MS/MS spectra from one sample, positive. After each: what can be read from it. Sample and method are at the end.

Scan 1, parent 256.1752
55.935	5
70.066	5
86.097	2
89.060	100	C4H9O2+
107.071	2
112.076	5
133.086	66	C6H13O3+
151.096	6	C6H15O4+
177.112	8	C8H17O4+ loss of C2H9NO2
195.122	5	C8H19O5+ loss of C2H7NO
196.097	4
210.148	2
214.922	9
224.128	2
238.107	3
238.143	10
238.164	2
239.149	81	C10H23O6+ loss of NH3
256.174	5	precursor
[M+NH4]+ of C10H22O6, probably pentaethylene glycol, OCCOCCOCCOCCOCCO. Likely class: Organooxygen compounds. Estimated probability 0.89. RT 2.0 min.
Chance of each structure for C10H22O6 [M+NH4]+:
  pentaethylene glycol, OCCOCCOCCOCCOCCO: 89%
  other: 11%

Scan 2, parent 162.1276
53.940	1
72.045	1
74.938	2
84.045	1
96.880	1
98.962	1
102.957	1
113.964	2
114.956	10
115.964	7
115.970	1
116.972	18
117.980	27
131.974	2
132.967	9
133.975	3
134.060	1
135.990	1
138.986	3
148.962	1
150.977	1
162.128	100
Ion formula probably C11H16N+. This ion alone may not settle the call. RT 2.0 min.

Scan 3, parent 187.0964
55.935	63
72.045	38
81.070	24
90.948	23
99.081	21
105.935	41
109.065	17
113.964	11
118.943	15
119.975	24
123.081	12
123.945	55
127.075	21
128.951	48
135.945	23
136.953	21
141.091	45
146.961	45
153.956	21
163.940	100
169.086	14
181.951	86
Likely inorganic or metal-containing ion. Estimated probability 0.80. RT 2.0 min.

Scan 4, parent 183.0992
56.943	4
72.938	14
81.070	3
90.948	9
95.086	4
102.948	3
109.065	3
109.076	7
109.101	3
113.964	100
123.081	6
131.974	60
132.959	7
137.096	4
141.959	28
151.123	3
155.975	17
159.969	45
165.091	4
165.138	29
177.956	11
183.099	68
Ion formula probably C6H11N6O+. The call may need more than this one scan. Much of the strong signal is not assigned to this ion. RT 2.1 min.

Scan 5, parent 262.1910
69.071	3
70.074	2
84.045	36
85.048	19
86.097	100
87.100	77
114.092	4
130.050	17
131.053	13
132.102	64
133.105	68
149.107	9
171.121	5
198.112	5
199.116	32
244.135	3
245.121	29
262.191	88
Low-mass fragments fit 149.107 C9H13N2+, 86.097 C5H12N+, 84.045 C4H6NO+. RT 2.1 min.

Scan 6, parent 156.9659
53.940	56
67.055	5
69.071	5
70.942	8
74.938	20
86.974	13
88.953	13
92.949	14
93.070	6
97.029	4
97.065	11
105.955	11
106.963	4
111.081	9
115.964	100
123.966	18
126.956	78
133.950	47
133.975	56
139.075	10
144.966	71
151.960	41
Likely inorganic or metal-containing ion. Estimated probability 0.80. RT 2.1 min.

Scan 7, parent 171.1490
55.055	7	C4H7+
69.070	6	C5H9+
71.050	5	C4H7O+
72.045	25	C3H6NO+ loss of C6H13N
83.050	3	C5H7O+ loss of C4H12N2
83.086	15	C6H11+ loss of C3H8N2O
89.071	41	C3H9N2O+ loss of C6H10
93.070	6	C7H9+ loss of C2H10N2O
97.065	5	C6H9O+ loss of C3H10N2
107.086	10	C8H11+ loss of CH8N2O
111.044	15
111.081	12	C7H11O+ loss of C2H8N2
125.060	5
125.096	13	C8H13O+ loss of CH6N2
128.951	3
135.080	3
143.107	15
146.961	4
147.945	8
153.055	4
153.091	9
171.149	100	precursor
Likely formula C9H18N2O ([M+H]+, ion C9H19N2O+). Estimated probability 0.89. RT 2.1 min.

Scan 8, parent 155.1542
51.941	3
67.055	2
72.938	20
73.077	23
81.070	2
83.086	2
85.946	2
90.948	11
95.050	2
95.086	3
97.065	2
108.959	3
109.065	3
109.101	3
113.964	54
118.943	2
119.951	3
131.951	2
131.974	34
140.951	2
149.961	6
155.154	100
Ion formula probably C9H19N2+. This scan alone may not settle the call. RT 2.1 min.

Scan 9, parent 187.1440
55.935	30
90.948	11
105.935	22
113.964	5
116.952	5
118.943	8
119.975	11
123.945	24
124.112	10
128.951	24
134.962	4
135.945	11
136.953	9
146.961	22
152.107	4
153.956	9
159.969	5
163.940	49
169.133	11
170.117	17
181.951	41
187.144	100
Likely inorganic or metal-containing ion. Estimated probability 0.80. RT 2.1 min.

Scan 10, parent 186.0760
70.066	7	C4H8N+
84.045	5	C4H6NO+
96.045	10	C5H6NO+ loss of C3H6O3
98.060	10	C5H8NO+ loss of C3H4O3
100.967	5
109.029	5	C6H5O2+ loss of C2H7NO2
115.954	8
116.962	5
123.081	14
126.055	28	C6H8NO2+ loss of C2H4O2
132.957	10
133.965	13
134.972	5
138.055	100	C7H8NO2+ loss of CH4O2
144.065	39	C6H10NO3+ loss of C2H2O
144.957	5
150.967	8
151.075	24
162.967	17
168.065	17	C8H10NO3+ loss of H2O
168.102	8
186.076	19	precursor
Likely formula C8H15NO6 ([M+H-2H2O]+, ion C8H12NO4+). Estimated probability 0.81. RT 2.2 min.

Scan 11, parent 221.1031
57.034	9	C3H5O+
85.065	31	C5H9O+
91.058	3
137.046	80	C5H5N4O+ loss of C5H8O
161.060	2
203.118	6
221.103	100	precursor
Likely formula C10H12N4O2 ([M+H]+, ion C10H13N4O2+). Likely class: Imidazopyrimidines. Estimated probability 0.80. RT 2.2 min.
Chance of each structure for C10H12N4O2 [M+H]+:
  CCC(=O)CCn1cnc2c(=O)[nH]cnc21 (in silico): 14%
  other: 86%

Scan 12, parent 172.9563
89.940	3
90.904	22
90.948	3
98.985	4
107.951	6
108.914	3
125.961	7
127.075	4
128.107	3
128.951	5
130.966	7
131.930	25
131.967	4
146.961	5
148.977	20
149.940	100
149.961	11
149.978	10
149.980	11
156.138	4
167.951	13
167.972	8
Likely inorganic or metal-containing ion. Estimated probability 0.80. RT 2.2 min.

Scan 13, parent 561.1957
69.000	10
72.081	20	C4H10N+
84.045	41	C4H6NO+
86.061	6	C4H8NO+
86.097	70	C5H12N+
103.039	11	C4H7O3+
109.029	3
130.050	7	C5H8NO3+
132.102	100	C6H14NO2+
142.050	6	C6H8NO3+
152.107	6	C9H14NO+
170.117	6	C9H16NO2+
186.076	23	C8H12NO4+
198.112	60	C10H16NO3+
204.086	60	C8H14NO5+
272.149	6	C13H22NO5+
300.144	3
317.171	11	C14H25N2O6+
318.154	24	C14H24NO7+
335.181	99
544.169	6
561.196	63	precursor
Ion formula probably C20H37N2O14S+. Estimated probability 0.53. RT 2.2 min.

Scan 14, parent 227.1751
55.055	3	C4H7+
69.071	3	C5H9+
83.086	4	C6H11+
96.081	4	C6H10N+
100.112	70	C6H14N+
107.086	3	C8H11+
114.092	6	C6H12NO+
123.081	3	C8H11O+
149.096	4	C10H13O+ loss of C2H10N2O
163.075	3
166.086	3
167.070	3
167.107	3
185.928	8
191.106	3
203.938	30
208.944	21
209.092	4
209.128	5
209.165	28	C12H21N2O+ loss of H2O
221.904	9
227.175	100	precursor
Likely formula C12H22N2O2 ([M+H]+, ion C12H23N2O2+). Estimated probability 0.78. RT 2.3 min.

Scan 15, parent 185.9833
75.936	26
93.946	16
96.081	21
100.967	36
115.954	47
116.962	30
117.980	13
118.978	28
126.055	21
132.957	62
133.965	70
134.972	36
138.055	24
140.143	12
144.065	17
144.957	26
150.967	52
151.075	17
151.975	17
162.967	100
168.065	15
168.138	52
Likely inorganic or metal-containing ion. Estimated probability 0.80. RT 2.3 min.

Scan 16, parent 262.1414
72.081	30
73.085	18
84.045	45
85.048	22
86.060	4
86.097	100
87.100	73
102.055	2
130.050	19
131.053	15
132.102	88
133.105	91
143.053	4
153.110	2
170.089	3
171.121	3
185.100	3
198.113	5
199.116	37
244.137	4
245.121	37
Low-mass fragments fit 132.102 C6H14NO2+, 130.050 C5H8NO3+, 86.097 C5H12N+, 84.045 C4H6NO+. RT 2.3 min.

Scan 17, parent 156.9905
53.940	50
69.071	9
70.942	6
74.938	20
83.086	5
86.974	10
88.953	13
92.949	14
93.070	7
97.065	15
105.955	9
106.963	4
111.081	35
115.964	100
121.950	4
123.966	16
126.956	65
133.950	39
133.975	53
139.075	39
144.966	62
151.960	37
Likely inorganic or metal-containing ion. Estimated probability 0.80. RT 2.3 min.

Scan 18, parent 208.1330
55.935	1
58.066	1	C3H8N+
96.880	1
108.081	2	C7H10N+
120.081	1	C8H10N+ loss of C4H8O2
121.089	2
148.076	1	C9H10NO+ loss of C3H8O
149.060	6	C9H9O2+ loss of C3H9N
162.091	2	C10H12NO+ loss of C2H6O
162.128	2	C11H16N+ loss of CH2O2
166.086	2	C9H12NO2+ loss of C3H6
174.985	1
176.071	2
176.107	2	C11H14NO+ loss of CH4O
180.102	1	C10H14NO2+ loss of C2H4
184.969	14
184.989	3
190.086	3
190.123	24	C12H16NO+ loss of H2O
190.159	2
203.000	2
208.133	100	precursor
Ion formula probably C12H18NO2+. Estimated probability 0.65. RT 2.3 min.

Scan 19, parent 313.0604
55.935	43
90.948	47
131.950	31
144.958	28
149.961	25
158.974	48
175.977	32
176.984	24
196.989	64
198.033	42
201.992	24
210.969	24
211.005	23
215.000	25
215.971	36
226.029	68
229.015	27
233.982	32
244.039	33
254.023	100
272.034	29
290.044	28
Reads as iron adduct ion (FeC12H19NO5+). Estimated probability 0.92. RT 2.3 min.

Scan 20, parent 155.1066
51.941	3
67.055	12	C5H7+ loss of C4H8O2
69.071	4
71.050	5	C4H7O+ loss of C5H8O
72.938	23
81.070	4
85.065	3
90.948	11
95.050	3
95.086	24	C7H11+ loss of C2H4O2
97.065	17	C6H9O+ loss of C3H6O
99.044	11	C5H7O2+ loss of C4H8
108.959	2
109.065	3
109.101	100	C8H13+ loss of CH2O2
113.096	7	C7H13O+ loss of C2H2O
113.964	66
131.951	3
131.974	36
137.096	10	C9H13O+ loss of H2O
149.961	5
155.107	29	precursor
Likely formula C9H14O2 ([M+H]+, ion C9H15O2+). Estimated probability 0.81. RT 2.3 min.
Chance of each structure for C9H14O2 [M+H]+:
  4-Oxo-2-nonenal, CCCCCC(=O)C=CC=O: 6%
  5-pentyl-3H-furan-2-one, CCCCCC1=CCC(=O)O1: 6%
  2-propan-2-ylcyclohexane-1,4-dione, CC(C)C1CC(=O)CCC1=O: 3%
  other: 85%

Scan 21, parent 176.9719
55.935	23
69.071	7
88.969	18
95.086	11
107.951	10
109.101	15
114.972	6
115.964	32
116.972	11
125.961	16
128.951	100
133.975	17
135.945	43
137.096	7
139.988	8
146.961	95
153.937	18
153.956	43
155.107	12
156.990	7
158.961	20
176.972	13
Likely inorganic or metal-containing ion. Estimated probability 0.80. RT 2.3 min.

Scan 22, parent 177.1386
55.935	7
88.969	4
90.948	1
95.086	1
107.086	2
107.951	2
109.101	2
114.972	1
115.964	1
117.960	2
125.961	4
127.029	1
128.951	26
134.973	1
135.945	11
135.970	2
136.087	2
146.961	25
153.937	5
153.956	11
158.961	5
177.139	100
Low-mass fragments fit 109.101 C8H13+, 107.086 C8H11+, 95.086 C7H11+. RT 2.3 min.

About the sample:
Source given for the study: environmental samples
Method: laboratory 9
Material: algae extract
Extract: PPL solid-phase extraction
Title: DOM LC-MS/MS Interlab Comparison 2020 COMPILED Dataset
